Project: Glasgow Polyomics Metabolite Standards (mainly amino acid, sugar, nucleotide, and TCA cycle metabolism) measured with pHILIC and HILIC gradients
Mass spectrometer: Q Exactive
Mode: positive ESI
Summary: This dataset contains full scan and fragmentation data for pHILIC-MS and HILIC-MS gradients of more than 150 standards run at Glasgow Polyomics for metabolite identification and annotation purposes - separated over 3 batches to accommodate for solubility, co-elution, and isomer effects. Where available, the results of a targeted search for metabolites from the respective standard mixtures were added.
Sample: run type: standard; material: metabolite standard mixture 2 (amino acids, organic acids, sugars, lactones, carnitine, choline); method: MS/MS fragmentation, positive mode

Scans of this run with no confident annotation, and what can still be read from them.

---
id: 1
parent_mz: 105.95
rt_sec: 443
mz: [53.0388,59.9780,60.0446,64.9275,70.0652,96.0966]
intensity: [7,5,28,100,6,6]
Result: No formula scored well. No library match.

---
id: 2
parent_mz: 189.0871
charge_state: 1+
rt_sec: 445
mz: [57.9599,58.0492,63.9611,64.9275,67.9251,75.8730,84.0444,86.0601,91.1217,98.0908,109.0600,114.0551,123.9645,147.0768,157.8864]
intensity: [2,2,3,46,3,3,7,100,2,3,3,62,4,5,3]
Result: Low-mass fragments fit 147.0768 C5H11N2O3+, 114.0551 C5H8NO2+, 86.0601 C4H8NO+, 84.0444 C4H6NO+. No formula scored well. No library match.

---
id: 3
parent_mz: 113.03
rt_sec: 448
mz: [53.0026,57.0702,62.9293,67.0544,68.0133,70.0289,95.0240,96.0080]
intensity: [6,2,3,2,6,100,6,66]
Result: No formula scored well. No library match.

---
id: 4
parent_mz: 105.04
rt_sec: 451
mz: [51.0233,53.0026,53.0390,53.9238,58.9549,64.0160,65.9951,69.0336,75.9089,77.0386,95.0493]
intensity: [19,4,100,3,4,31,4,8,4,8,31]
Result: No formula scored well. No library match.

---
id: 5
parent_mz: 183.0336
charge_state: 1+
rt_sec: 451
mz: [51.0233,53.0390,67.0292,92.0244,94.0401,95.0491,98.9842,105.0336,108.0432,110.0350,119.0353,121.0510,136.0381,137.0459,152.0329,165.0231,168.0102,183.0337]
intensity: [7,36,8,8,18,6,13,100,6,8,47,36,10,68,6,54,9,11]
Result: Low-mass fragments fit 137.0459 C5H5N4O+, 121.0510 C5H5N4+, 119.0353 C5H3N4+, 110.0350 C4H4N3O+, 95.0491 C6H7O+, 94.0401 C4H4N3+, 92.0244 C4H2N3+, 67.0292 C3H3N2+, 53.0390 C4H5+, 51.0233 C4H3+. No formula scored well. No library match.

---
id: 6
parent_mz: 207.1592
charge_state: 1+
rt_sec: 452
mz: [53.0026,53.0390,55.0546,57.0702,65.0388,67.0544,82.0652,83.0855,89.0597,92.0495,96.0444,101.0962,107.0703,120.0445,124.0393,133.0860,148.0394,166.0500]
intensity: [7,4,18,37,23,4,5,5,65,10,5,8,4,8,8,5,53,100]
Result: Low-mass fragments fit 101.0962 C6H13O+, 92.0495 C6H6N+, 89.0597 C4H9O2+, 57.0702 C4H9+. Possible markers: 89.0597 (polyethylene glycol unit). No formula scored well. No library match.

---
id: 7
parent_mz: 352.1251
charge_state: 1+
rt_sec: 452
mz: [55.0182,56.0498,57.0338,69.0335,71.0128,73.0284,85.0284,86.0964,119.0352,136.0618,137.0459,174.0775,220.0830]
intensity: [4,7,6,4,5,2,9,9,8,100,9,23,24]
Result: Low-mass fragments fit 174.0775 C8H8N5+, 137.0459 C5H5N4O+, 136.0618 C5H6N5+, 119.0352 C5H3N4+, 86.0964 C5H12N+, 85.0284 C4H5O2+, 57.0338 C3H5O+, 56.0498 C3H6N+. Possible markers: 136.0618 (protonated adenine). No formula scored well. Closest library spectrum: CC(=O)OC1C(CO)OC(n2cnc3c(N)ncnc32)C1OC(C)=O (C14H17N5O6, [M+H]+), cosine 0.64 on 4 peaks; too weak to name it.

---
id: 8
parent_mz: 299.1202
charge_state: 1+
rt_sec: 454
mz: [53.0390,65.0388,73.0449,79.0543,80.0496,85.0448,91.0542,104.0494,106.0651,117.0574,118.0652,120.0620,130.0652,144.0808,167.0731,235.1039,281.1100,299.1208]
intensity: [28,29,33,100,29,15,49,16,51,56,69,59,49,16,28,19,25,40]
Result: Low-mass fragments fit 144.0808 C10H10N+, 130.0652 C9H8N+, 118.0652 C8H8N+, 106.0651 C7H8N+, 104.0494 C7H6N+, 91.0542 C7H7+, 80.0496 C5H6N+, 79.0543 C6H7+, 65.0388 C5H5+, 53.0390 C4H5+. Possible markers: 130.0652 (indole methylene), 91.0542 (benzyl or tropylium). No formula scored well. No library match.

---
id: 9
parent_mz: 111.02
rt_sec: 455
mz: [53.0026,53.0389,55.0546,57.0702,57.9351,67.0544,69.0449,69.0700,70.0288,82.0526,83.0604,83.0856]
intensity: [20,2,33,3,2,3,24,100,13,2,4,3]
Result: No formula scored well. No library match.

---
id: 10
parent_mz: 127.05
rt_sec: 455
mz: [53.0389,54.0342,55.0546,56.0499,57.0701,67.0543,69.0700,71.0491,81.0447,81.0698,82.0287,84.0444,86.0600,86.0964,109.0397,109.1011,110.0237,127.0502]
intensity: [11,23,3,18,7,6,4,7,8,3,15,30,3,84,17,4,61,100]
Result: Low-mass fragments fit 110.0237 C5H4NO2+, 109.0397 C5H5N2O+, 84.0444 C4H6NO+, 82.0287 C4H4NO+, 81.0447 C4H5N2+, 71.0491 C4H7O+, 56.0499 C3H6N+, 54.0342 C3H4N+, 53.0389 C4H5+. Possible markers: 84.0444 (glutamate or glutamine fragment). No formula scored well. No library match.

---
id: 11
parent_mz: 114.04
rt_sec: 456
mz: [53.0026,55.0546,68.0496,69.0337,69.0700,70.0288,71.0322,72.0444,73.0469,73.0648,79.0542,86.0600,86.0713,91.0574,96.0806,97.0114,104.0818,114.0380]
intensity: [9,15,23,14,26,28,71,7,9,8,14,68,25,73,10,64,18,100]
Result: No formula scored well. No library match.

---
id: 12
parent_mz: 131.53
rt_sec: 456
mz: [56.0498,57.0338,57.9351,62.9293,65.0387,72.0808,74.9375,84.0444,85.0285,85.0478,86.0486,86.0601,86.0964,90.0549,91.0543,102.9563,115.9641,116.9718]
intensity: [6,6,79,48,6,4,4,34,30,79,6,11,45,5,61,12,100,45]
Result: No formula scored well. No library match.

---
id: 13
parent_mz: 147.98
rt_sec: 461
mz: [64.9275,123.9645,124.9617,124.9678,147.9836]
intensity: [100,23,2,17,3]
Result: Reads as inorganic or metal-containing ion.

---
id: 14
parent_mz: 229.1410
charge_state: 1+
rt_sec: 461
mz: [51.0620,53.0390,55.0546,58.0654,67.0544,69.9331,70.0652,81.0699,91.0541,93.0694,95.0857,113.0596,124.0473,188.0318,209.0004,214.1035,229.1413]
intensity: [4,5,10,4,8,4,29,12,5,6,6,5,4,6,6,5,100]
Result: Low-mass fragments fit 93.0694 C7H9+, 70.0652 C4H8N+, 58.0654 C3H8N+. Possible markers: 70.0652 (proline immonium). No formula scored well. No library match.

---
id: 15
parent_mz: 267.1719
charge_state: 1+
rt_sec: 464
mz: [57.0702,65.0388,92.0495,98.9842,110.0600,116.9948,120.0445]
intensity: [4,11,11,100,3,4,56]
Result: Low-mass fragments fit 92.0495 C6H6N+, 65.0388 C5H5+. No formula scored well. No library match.
